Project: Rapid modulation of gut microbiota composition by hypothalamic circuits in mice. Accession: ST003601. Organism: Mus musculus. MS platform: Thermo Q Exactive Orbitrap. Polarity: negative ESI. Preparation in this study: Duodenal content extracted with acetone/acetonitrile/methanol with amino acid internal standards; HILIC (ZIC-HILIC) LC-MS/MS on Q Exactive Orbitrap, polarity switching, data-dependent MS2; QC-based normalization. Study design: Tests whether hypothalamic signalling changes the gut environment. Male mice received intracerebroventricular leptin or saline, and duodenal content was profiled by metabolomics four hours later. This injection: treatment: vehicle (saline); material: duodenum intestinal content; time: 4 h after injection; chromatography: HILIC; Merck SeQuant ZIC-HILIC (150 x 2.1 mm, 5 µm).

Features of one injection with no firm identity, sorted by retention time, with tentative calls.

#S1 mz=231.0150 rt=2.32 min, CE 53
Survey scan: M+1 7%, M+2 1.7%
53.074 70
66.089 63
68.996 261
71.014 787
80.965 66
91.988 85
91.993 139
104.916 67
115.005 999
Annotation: Ion formula probably C8H7O8-.

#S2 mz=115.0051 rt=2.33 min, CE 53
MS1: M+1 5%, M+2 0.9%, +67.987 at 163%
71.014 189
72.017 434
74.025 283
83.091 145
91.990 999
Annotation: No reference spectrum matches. No formula scored well. Low-mass fragments fit 71.014 C3H3O2-.

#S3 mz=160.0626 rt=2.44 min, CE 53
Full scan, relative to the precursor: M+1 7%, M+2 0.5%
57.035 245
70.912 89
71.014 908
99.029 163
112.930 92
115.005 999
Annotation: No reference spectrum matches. No formula scored well. Losses from the precursor: C2H7N to 115.005. Low-mass fragments fit 71.014 C3H3O2-, 57.035 C3H5O-.
